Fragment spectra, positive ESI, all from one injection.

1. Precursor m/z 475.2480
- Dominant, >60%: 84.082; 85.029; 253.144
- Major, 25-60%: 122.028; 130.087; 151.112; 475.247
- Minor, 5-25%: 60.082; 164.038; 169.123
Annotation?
Likely formula C22H38N2O7S ([M+H]+, ion C22H39N2O7S+). It comes off at 13.2 min.
Peak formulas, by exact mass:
- 475.247 C22H39N2O7S+ precursor
- 253.144 C14H21O4+
- 169.123 C10H17O2+
- 164.038 C5H10NO3S+
- 151.112 C10H15O+
- 130.087 C6H12NO2+
- 122.028 C3H8NO2S+
- 85.029 C4H5O2+
- 84.082 C5H10N+
- 60.082 C3H10N+
Structure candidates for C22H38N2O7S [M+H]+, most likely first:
- 0.15 CCCCCC=CC(CC(=O)OC(CC(=O)[O-])C[N+](C)(C)C)SCC(NC(C)=O)C(=O)O (in silico)
- 0.85 none of these

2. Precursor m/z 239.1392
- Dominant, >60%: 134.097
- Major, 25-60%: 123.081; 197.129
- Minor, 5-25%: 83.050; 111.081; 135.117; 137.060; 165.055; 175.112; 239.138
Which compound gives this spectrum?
Tentative composition C12H19N2O3+. It comes off at 13.2 min.
Peak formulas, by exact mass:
- 239.138 C12H19N2O3+ precursor
- 197.129 C10H17N2O2+ loss of C2H2O
- 165.055 C9H9O3+ loss of C3H10N2
- 137.060 C8H9O2+ loss of C4H10N2O
- 135.117 C10H15+ loss of C2H4N2O3
- 134.097 C9H12N+ loss of C3H7NO3
- 123.081 C8H11O+ loss of C4H8N2O2
- 111.081 C7H11O+ loss of C5H8N2O2
- 83.050 C5H7O+ loss of C7H12N2O2

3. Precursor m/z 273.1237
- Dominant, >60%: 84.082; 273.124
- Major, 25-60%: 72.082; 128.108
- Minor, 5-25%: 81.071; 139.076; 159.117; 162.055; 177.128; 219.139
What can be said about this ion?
Tentative composition C15H17N2O3+. It comes off at 13.2 min.
Peak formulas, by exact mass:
- 273.124 C15H17N2O3+ precursor
- 177.128 C12H17O+ loss of C3N2O2
- 162.055 C9H8NO2+ loss of C6H9NO
- 159.117 C12H15+ loss of C3H2N2O3
- 139.076 C8H11O2+ loss of C7H6N2O
- 84.082 C5H10N+ loss of C10H7NO3
- 81.071 C6H9+ loss of C9H8N2O3
- 72.082 C4H10N+

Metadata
Species: Mus musculus
MS platform: Q-Exactive
Preparation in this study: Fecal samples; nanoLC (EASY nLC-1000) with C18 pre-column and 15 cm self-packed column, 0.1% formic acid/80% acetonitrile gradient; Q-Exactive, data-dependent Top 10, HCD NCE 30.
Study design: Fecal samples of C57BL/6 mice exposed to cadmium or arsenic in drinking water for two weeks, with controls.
Sample: time: 2 weeks exposure; medium: drinking water; material: feces; method: nanoLC Q-Exactive positive DDA; strain: C57BL/6
Project: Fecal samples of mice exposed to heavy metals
